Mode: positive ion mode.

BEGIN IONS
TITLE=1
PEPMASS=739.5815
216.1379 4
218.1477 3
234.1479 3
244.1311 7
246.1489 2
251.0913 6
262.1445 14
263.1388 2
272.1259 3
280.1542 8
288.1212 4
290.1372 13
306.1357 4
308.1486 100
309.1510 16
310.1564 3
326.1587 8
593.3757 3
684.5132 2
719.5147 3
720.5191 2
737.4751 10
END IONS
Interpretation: Candidate ion formulas, none certain: C42H79N2O8+ (79% of fragment height). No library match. Retention 10.4 min.

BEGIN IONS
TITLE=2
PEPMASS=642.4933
183.0754 2
193.0485 22 C10H9O4+
194.0549 4
195.0672 4
197.1667 2
211.0596 100 C10H11O5+
211.0984 3
212.0665 7
213.0741 41
214.0884 4
229.0701 3
231.0870 2
268.1186 3
277.1827 3
323.1831 3
325.2030 4
352.2478 2
353.2652 2
391.2762 5
408.3046 3
423.3811 2
426.1903 3
END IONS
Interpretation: Likely formula C36H64O8 ([M+NH4]+, ion C36H68NO8+). This ion alone may not settle the call. (p = 0.81). Retention 10.4 min.

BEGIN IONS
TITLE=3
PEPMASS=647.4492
193.0493 8 C10H9O4+
195.0631 4 C8H12NaO4+
211.0605 20 C10H11O5+
213.0748 64 C10H13O5+
214.0771 6
363.1782 4 C18H28NaO6+
365.1929 4 C18H30NaO6+
391.2821 5
392.2904 3
423.1981 4 C20H32NaO8+
474.2947 11 C26H43NaO6+•
475.3029 19 C26H44NaO6+
476.3072 7
535.3212 29 C28H48NaO8+
536.3300 8 C28H49NaO8+•
537.3355 13
538.3442 5
587.4255 22 C34H60NaO6+ (C2H4O2 lost)
588.4313 15
589.4473 10 C36H61O6+ (H3NaO2 lost)
644.4898 8
647.4454 100 C36H64NaO8+ (precursor)
END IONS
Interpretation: Likely formula C36H64O8 ([M+Na]+, ion C36H64NaO8+). (p = 0.85). Retention 10.4 min.

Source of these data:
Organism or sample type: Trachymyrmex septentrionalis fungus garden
Instrument: maXis
Extract: dichloromethane/methanol
Method: C18 reversed phase, ESI, maXis Q-TOF
Material: fungus garden
Title: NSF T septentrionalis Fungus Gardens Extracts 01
